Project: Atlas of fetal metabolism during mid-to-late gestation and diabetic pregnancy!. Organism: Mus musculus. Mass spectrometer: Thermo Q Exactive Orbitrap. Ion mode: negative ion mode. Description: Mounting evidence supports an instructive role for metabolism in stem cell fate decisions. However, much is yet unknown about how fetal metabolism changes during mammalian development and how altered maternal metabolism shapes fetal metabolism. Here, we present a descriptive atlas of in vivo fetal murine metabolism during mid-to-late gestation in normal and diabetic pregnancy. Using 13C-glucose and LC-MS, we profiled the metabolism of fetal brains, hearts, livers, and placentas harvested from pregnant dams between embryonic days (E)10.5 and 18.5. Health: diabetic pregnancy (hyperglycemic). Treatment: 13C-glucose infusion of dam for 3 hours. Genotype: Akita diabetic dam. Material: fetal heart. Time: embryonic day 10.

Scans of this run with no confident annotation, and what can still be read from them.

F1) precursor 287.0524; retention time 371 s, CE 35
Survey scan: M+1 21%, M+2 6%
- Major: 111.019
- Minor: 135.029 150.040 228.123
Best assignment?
Best ion formula, uncertain: C10H11N2O8-. This scan alone may not settle the call.

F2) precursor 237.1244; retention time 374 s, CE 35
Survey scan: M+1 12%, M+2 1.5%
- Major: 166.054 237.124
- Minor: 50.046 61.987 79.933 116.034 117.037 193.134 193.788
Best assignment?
Best ion formula, uncertain: C12H17N2O3-. This scan alone may not settle the call.

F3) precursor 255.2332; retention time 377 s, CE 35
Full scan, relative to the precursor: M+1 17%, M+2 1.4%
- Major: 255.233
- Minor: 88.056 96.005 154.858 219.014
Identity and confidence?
Best ion formula, uncertain: C16H31O2-.

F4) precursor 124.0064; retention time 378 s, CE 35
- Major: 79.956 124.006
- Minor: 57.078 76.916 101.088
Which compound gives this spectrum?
Reads as inorganic or metal-containing ion. Estimated probability 0.65.

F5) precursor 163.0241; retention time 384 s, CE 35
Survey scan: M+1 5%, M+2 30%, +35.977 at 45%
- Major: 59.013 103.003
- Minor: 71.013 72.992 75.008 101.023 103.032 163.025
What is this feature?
Composition C5H7O6-; not identified further.

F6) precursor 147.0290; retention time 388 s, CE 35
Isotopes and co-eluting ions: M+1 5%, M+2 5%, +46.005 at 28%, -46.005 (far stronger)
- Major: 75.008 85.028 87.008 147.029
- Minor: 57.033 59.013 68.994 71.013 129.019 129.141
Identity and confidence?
Mass differences fit H2O to 129.019, C2H4O2 to 87.008.

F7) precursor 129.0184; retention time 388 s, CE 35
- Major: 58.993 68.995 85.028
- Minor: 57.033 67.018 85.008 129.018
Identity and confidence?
Best ion formula, uncertain: C5H5O4-. The spectrum may be mixed.

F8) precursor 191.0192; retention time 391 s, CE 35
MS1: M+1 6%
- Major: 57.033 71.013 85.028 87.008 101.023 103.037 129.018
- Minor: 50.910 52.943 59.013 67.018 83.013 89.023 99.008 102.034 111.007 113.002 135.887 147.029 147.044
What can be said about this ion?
Composition C6H7O7-; not identified further.

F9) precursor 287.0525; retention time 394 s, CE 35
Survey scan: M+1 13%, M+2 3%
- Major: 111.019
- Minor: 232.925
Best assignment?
Best ion formula, uncertain: C10H11N2O8-. Estimated probability 0.76.
Structure candidates for C10H12N2O8 [M-H]-, most likely first: Orotidine, O=C(O)c1cc(=O)[nH]c(=O)n1C1OC(CO)C(O)C1O 0.16; something else 0.84

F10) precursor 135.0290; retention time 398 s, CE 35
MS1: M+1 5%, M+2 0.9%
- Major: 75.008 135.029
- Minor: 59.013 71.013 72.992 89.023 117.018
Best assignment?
Mass differences fit CH2O2 to 89.023, C2H4O2 to 75.008.

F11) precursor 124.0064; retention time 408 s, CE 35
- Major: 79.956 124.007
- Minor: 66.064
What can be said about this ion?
Reads as inorganic or metal-containing ion. This scan alone may not settle the call. Estimated probability 0.78.

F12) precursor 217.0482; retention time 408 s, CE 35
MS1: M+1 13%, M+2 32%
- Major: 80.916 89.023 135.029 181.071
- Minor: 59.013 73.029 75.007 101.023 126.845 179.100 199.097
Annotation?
Tentatively Mannitol, OCC(O)C(O)C(O)C(O)CO or a related isomer (C6H14O6, [M+Cl]-).

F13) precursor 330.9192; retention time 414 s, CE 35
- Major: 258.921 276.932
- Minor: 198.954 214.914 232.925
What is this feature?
Reads as inorganic or metal-containing ion. Estimated probability 0.80.

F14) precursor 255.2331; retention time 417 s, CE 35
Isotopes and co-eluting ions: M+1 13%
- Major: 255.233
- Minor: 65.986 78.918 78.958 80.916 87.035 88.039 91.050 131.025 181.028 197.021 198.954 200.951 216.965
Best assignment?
Likely formula C16H32O2 ([M-H]-, ion C16H31O2-).

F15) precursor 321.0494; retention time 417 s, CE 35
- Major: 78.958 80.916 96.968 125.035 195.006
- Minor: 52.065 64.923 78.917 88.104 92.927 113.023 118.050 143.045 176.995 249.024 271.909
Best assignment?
Composition C10H14N2O8P-; not identified further. The spectrum may be mixed.

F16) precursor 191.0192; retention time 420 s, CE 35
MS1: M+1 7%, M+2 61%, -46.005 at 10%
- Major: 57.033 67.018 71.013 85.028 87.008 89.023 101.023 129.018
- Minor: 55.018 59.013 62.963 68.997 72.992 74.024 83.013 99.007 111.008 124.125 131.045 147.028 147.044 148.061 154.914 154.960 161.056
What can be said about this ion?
Composition C6H7O7-; not identified further.
